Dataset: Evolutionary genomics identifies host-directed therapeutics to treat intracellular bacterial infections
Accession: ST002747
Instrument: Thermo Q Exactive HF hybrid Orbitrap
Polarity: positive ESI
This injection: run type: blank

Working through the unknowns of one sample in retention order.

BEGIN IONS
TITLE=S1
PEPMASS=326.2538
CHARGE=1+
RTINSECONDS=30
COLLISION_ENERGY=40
57.0344 8 C3H5O+
59.0501 100 C3H7O+
98.9854 3
117.0915 22 C6H13O2+
175.1329 8
193.1446 2
301.7873 2
309.2276 16
END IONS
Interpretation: Likely PPG (5), CC(O)COC(C)COC(C)COC(C)COC(C)CO (C15H32O6, [M+NH4]+). Class: Organooxygen compounds. (p = 0.71).
Possible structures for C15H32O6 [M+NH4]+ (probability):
  PPG (5), CC(O)COC(C)COC(C)COC(C)COC(C)CO (71%)
  OCCCOCCCOCCCOCCCOCCCO (9%)
  CC(O)COCC(C)OC(C)COCC(C)OC(C)CO (3%)
  other (17%)

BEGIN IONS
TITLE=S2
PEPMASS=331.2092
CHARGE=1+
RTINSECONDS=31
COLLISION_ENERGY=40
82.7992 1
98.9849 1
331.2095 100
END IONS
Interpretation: The ion is C15H32NaO6+. Another ion of the same compound would help confirm this.

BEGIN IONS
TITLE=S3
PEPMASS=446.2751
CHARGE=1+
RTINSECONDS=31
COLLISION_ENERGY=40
51.8982 5
62.0452 4
67.0554 7 C5H7+
74.0974 20
81.0709 8 C6H9+
88.1129 100
95.0865 8 C7H11+
97.0656 22 C6H9O+
99.0448 10 C5H7O2+
101.0605 8 C5H9O2+
102.1286 28
105.0710 5 C8H9+
109.0654 18 C7H9O+
111.0447 8 C6H7O2+
113.0603 10 C6H9O2+
115.0764 6 C6H11O2+
121.1017 8 C9H13+
123.0809 20 C8H11O+
125.0598 6 C7H9O2+
127.0571 5
127.0753 6 C7H11O2+
137.0969 6 C9H13O+
141.0917 7 C8H13O2+
169.0862 8 C9H13O3+
175.0806 5
179.1060 6
215.7554 7
301.7873 14
359.7465 5
END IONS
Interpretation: Best ion formula, uncertain: C22H40NO8+. (p = 0.86)

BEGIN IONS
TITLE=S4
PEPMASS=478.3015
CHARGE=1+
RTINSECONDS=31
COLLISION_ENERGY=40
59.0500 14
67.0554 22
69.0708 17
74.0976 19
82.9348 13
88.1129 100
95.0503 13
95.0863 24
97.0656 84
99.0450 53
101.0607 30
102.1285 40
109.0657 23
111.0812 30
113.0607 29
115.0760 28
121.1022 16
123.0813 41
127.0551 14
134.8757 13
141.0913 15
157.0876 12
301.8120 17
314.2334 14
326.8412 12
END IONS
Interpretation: Formula candidates: C23H44NO9+, score 0.82. If C23H44NO9+: peaks explained: 157.0876 C8H13O3+, 141.0913 C8H13O2+, 127.0551 C10H7+, 123.0813 C8H11O+, 121.1022 C9H13+, 115.0760 C6H11O2+, 113.0607 C6H9O2+, 111.0812 C7H11O+, 109.0657 C7H9O+, 101.0607 C5H9O2+, 99.0450 C5H7O2+, 97.0656 C6H9O+, 95.0863 C7H11+, 95.0503 C6H7O+, 69.0708 C5H9+, 67.0554 C5H7+, 59.0500 C3H7O+.

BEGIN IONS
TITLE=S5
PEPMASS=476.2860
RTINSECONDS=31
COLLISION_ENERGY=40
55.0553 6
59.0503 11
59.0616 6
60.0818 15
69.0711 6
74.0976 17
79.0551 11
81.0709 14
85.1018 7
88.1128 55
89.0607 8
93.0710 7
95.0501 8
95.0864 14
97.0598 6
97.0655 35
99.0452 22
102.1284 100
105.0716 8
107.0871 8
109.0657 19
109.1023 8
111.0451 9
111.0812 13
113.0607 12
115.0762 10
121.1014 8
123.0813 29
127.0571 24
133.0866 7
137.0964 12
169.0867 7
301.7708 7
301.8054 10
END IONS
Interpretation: Formula candidates: C23H42NO9+, score 0.70. If C23H42NO9+: main product ions: 169.0867 C9H13O3+, 137.0964 C9H13O+, 133.0866 C6H13O3+, 123.0813 C8H11O+, 121.1014 C9H13+, 115.0762 C6H11O2+, 113.0607 C6H9O2+, 111.0812 C7H11O+, 111.0451 C6H7O2+, 109.1023 C8H13+, 109.0657 C7H9O+, 107.0871 C8H11+, 99.0452 C5H7O2+, 97.0655 C6H9O+, 95.0864 C7H11+, 95.0501 C6H7O+, 93.0710 C7H9+, 89.0607 C4H9O2+, 85.1018 C6H13+, 81.0709 C6H9+, 79.0551 C6H7+, 69.0711 C5H9+, 59.0503 C3H7O+, 55.0553 C4H7+.

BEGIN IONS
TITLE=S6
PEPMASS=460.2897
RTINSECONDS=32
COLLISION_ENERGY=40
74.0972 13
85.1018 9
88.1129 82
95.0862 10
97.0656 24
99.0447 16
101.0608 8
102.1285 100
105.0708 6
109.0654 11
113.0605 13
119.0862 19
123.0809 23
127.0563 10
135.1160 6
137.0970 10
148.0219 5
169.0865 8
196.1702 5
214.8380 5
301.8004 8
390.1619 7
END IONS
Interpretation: Low-mass fragments fit 137.0970 C9H13O+, 123.0809 C8H11O+, 119.0862 C9H11+, 113.0605 C6H9O2+, 109.0654 C7H9O+, 105.0708 C8H9+, 102.1285 C6H16N+, 101.0608 C5H9O2+, 99.0447 C5H7O2+, 97.0656 C6H9O+, 95.0862 C7H11+, 88.1129 C5H14N+, 85.1018 C6H13+, 74.0972 C4H12N+. Formula candidates: C23H42NO8+, score 0.45. The spectrum may be mixed.

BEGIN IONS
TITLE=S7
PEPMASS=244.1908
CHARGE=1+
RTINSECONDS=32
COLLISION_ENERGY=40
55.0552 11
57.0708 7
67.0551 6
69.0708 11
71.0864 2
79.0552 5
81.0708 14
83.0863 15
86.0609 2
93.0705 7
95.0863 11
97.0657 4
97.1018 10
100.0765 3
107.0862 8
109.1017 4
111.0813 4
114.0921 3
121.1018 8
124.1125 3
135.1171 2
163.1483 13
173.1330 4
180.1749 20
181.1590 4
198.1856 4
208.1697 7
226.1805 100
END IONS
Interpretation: The ion is C13H26NO3+.

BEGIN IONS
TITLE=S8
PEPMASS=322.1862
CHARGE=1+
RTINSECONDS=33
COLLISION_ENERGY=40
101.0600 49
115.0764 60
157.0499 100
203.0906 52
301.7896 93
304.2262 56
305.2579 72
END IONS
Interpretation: Best ion formula, uncertain: C14H28NO7+. This spectrum alone may not be enough to confirm it.
